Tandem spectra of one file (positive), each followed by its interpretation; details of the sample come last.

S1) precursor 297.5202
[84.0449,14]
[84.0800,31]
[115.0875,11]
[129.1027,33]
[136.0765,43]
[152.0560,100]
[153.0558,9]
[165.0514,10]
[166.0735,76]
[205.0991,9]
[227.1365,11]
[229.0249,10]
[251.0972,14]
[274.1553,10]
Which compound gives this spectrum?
Fragments with one fitting formula: 84.0800 C5H10N+, 84.0449 C4H6NO+. It comes off at 1.1 min.

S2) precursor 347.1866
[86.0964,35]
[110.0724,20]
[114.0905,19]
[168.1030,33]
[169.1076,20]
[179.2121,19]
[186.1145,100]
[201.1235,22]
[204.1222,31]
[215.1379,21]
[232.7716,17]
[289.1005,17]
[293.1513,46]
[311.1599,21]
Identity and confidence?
Fragments with one fitting formula: 169.1076 C7H13N4O+, 86.0964 C5H12N+. It comes off at 1.5 min.

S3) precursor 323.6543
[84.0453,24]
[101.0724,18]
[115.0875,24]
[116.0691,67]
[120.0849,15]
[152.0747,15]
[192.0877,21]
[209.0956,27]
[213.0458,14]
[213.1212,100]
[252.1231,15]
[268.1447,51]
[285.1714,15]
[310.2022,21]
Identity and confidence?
Fragments with one fitting formula: 115.0875 C5H11N2O+, 84.0453 C4H6NO+. It comes off at 1.9 min.

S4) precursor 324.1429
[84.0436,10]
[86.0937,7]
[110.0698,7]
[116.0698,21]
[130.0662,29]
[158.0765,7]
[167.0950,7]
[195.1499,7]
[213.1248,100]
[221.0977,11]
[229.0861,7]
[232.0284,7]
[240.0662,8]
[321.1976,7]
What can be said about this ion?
Fragments with one fitting formula: 116.0698 C5H10NO2+, 84.0436 C4H6NO+. It comes off at 2.2 min.

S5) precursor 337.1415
[84.0814,72] = C5H10N+
[86.0963,30] = C5H12N+
[120.0812,100] = C8H10N+
[129.1033,24]
[130.0636,27]
[132.0800,37] = C9H10N+
[136.0761,30] = C8H10NO+
[144.0807,37] = C10H10N+
[146.0606,58] = C9H8NO+
[156.0813,24] = C11H10N+
[199.1078,29] = C9H15N2O3+
[302.1021,35] = C16H16NO5+ loss of H2O + NH3
[311.1837,28]
[323.1761,25]
Best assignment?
Ion formula probably C16H21N2O6+. A better scan would help confirm this. It comes off at 2.2 min.

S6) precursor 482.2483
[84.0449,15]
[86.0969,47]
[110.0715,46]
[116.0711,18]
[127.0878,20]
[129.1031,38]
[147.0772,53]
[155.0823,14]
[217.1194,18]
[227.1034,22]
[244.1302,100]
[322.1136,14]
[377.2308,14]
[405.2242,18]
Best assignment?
Fragments with one fitting formula: 129.1031 C6H13N2O+, 116.0711 C5H10NO2+, 86.0969 C5H12N+, 84.0449 C4H6NO+. It comes off at 2.4 min.

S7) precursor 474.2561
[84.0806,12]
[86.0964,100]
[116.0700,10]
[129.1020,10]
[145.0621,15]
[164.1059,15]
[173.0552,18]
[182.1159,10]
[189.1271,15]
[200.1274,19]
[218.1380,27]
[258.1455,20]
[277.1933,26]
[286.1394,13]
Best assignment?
Fragments with one fitting formula: 173.0552 C6H9N2O4+, 116.0700 C5H10NO2+, 86.0964 C5H12N+, 84.0806 C5H10N+. It comes off at 2.5 min.

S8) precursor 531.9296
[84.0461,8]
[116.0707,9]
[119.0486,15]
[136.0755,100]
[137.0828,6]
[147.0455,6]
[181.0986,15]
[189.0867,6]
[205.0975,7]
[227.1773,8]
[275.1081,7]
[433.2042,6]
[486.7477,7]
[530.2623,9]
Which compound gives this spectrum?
Fragments with one fitting formula: 116.0707 C5H10NO2+. It comes off at 2.8 min.

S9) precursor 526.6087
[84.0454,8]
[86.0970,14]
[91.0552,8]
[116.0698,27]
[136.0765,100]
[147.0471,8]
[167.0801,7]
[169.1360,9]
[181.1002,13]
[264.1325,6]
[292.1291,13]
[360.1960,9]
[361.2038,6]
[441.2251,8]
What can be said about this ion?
Fragments with one fitting formula: 136.0765 C8H10NO+, 116.0698 C5H10NO2+, 86.0970 C5H12N+. It comes off at 2.8 min.

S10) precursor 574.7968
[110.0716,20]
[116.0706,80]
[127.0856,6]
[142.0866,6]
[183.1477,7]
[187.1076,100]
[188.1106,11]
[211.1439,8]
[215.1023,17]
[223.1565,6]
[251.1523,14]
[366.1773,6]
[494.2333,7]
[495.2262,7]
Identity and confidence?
Fragments with one fitting formula: 142.0866 C7H12NO2+, 116.0706 C5H10NO2+. It comes off at 3.0 min.

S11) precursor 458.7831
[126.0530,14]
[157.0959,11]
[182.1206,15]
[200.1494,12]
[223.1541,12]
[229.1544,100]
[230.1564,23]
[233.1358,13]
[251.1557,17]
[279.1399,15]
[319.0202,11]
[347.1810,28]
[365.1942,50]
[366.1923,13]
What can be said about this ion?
Unassigned. It comes off at 3.1 min.

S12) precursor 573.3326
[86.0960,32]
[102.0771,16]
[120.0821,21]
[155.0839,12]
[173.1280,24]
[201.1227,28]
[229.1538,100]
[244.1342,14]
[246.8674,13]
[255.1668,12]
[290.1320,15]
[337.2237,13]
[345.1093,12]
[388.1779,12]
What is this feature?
Fragments with one fitting formula: 86.0960 C5H12N+. It comes off at 3.3 min.

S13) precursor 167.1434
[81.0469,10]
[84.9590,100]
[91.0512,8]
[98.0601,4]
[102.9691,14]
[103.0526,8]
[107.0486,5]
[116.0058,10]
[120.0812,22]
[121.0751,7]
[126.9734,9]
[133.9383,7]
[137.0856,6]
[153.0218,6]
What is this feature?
Unassigned. It comes off at 4.1 min.

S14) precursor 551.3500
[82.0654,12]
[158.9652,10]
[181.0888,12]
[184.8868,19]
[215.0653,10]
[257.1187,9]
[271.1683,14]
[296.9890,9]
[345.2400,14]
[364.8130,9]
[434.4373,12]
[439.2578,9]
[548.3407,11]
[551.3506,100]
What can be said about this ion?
Fragments with one fitting formula: 82.0654 C5H8N+. It comes off at 6.6 min.

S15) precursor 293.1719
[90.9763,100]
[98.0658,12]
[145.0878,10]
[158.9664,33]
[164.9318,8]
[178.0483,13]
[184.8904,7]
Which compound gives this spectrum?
Likely inorganic or metal-containing ion. A better scan would help confirm this. It comes off at 6.6 min.

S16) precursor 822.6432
[86.0970,9] = C5H12N+
[184.0707,6]
[200.9514,5]
[216.9182,5]
[226.9507,8]
[252.2731,5]
[264.2761,7]
[265.2738,4]
[310.9305,3]
[642.5804,31] = C40H77NNaO3+
[643.5820,11]
[766.5670,22]
[767.5892,5]
[822.6456,100]
What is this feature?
Probably HexCer 40:1;O3, C46H89NO9, as [M+Na]+. A better scan would help confirm this. It comes off at 7.0 min.

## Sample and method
Sample origin: Prevotella oralis
MS platform: maXis
Material: bacterial culture
Medium: fecal culture medium with bile salts
Strain: Prevotella oralis HGA0225
Time: 72 h anaerobic incubation
Method: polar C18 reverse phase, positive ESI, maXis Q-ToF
Extract: methanol
Study: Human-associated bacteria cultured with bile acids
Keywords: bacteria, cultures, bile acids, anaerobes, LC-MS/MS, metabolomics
